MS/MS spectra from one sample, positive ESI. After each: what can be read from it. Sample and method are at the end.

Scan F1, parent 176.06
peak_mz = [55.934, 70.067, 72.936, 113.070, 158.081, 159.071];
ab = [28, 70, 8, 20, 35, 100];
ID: Reads as inorganic or metal-containing ion. A better scan would help confirm this. (p = 0.78). RT 109 s.

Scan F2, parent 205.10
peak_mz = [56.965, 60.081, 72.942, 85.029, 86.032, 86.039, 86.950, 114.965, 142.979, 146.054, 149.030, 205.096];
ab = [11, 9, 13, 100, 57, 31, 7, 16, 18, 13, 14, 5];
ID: Reads as inorganic or metal-containing ion. A better scan would help confirm this. (p = 0.78). RT 108 s.

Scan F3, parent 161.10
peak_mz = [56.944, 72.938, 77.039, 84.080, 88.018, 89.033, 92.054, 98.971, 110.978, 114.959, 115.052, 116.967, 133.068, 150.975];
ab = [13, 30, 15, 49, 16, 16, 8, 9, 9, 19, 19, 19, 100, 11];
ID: Reads as inorganic or metal-containing ion. A better scan would help confirm this. (p = 0.78). RT 108 s.

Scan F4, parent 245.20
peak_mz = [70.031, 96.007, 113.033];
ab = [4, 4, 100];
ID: Reads as inorganic or metal-containing ion. A better scan would help confirm this. (p = 0.78). RT 108 s.

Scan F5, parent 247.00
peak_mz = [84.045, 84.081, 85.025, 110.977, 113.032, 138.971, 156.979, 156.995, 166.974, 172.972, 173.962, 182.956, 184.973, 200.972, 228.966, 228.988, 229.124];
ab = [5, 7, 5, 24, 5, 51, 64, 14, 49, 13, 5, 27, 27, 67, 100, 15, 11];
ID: Reads as inorganic or metal-containing ion. (p = 0.80). RT 109 s.

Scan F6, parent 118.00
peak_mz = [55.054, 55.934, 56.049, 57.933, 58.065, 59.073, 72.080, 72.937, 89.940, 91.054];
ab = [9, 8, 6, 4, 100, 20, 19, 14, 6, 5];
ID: Reads as inorganic or metal-containing ion. A better scan would help confirm this. (p = 0.78). RT 108 s.

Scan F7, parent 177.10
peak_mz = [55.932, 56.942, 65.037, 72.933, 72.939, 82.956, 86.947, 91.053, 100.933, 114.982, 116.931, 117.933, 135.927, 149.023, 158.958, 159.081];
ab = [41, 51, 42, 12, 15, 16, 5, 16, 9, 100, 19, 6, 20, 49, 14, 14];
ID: Reads as inorganic or metal-containing ion. (p = 0.80). RT 108 s.

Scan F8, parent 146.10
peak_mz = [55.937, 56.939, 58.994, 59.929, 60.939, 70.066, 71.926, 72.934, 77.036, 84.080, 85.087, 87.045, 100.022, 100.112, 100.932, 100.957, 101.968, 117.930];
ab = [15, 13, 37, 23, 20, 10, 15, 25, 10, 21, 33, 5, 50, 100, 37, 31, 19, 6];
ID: Reads as inorganic or metal-containing ion. A better scan would help confirm this. (p = 0.78). RT 107 s.

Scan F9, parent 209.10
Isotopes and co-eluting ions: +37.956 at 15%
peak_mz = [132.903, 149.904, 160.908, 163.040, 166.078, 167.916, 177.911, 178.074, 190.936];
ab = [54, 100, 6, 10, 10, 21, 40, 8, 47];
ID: Reads as inorganic or metal-containing ion. (p = 0.80). RT 108 s.

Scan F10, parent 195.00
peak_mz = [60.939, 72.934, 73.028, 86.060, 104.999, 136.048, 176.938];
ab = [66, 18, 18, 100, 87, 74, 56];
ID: Reads as inorganic or metal-containing ion. A better scan would help confirm this. (p = 0.78). RT 108 s.

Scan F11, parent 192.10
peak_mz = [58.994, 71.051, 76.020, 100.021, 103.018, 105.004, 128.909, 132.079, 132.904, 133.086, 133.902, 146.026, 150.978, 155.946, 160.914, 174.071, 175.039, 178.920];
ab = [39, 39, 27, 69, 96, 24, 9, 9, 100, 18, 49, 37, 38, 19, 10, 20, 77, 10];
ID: Reads as inorganic or metal-containing ion. A better scan would help confirm this. (p = 0.78). RT 110 s.

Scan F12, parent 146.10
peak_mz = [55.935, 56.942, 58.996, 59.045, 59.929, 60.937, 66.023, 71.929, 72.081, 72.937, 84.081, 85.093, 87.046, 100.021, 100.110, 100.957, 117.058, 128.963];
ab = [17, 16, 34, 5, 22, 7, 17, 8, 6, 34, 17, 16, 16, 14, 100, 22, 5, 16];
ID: Reads as inorganic or metal-containing ion. A better scan would help confirm this. (p = 0.78). RT 110 s.

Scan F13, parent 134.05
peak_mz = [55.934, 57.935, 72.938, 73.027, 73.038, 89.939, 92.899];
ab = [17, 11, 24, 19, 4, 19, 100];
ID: Reads as inorganic or metal-containing ion. A better scan would help confirm this. (p = 0.78). RT 110 s.

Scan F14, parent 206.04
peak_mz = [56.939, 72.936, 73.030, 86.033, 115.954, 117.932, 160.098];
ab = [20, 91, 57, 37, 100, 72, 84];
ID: Reads as inorganic or metal-containing ion. A better scan would help confirm this. (p = 0.78). RT 109 s.

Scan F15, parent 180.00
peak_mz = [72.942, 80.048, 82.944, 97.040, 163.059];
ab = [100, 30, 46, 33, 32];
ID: Reads as inorganic or metal-containing ion. A better scan would help confirm this. (p = 0.78). RT 108 s.

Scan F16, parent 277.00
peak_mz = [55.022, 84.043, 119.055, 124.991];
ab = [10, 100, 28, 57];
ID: Reads as inorganic or metal-containing ion. A better scan would help confirm this. (p = 0.78). RT 108 s.

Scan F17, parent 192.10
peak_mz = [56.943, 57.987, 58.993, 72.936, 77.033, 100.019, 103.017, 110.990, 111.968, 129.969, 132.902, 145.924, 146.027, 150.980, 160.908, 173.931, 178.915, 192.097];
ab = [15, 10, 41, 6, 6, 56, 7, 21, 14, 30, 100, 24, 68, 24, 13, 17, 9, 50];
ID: Reads as inorganic or metal-containing ion. A better scan would help confirm this. (p = 0.78). RT 107 s.

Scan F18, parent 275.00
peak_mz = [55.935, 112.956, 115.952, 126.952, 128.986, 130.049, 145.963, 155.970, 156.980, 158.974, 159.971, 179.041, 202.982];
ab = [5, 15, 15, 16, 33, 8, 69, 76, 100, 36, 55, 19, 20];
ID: Reads as inorganic or metal-containing ion. A better scan would help confirm this. (p = 0.78). RT 109 s.

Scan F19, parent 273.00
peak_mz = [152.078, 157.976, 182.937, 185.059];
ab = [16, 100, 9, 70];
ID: Reads as inorganic or metal-containing ion. A better scan would help confirm this. (p = 0.78). RT 109 s.

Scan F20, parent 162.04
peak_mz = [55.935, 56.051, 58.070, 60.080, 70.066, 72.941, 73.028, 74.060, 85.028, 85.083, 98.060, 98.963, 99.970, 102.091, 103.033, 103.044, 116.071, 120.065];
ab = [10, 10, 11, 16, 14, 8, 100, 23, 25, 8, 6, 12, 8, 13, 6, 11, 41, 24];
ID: Low-mass fragments fit 85.028 C4H5O2+, 74.060 C3H8NO+, 73.028 C3H5O2+. RT 109 s.

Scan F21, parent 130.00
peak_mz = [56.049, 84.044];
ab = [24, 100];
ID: Reads as inorganic or metal-containing ion. A better scan would help confirm this. (p = 0.78). RT 108 s.

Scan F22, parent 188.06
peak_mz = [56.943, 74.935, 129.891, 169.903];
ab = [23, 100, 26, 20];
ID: Reads as inorganic or metal-containing ion. A better scan would help confirm this. (p = 0.78). RT 109 s.

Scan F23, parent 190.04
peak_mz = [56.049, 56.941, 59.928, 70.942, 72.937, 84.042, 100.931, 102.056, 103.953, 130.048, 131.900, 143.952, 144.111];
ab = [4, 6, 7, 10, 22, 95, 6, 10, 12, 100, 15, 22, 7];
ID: Reads as inorganic or metal-containing ion. A better scan would help confirm this. (p = 0.78). RT 109 s.

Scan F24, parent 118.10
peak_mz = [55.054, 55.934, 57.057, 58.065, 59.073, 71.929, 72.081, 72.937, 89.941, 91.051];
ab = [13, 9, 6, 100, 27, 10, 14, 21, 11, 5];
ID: Not annotated. RT 107 s.

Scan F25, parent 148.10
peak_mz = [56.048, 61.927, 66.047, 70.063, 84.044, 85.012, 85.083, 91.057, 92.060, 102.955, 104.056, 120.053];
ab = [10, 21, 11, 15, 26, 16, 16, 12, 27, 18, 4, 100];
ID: Reads as inorganic or metal-containing ion. A better scan would help confirm this. (p = 0.78). RT 110 s.

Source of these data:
Species: Mus musculus
Acquired on: ABI Sciex 5600 TripleTOF
Treatment: none (chow diet)
Genotype: wild type
Material: serum
Run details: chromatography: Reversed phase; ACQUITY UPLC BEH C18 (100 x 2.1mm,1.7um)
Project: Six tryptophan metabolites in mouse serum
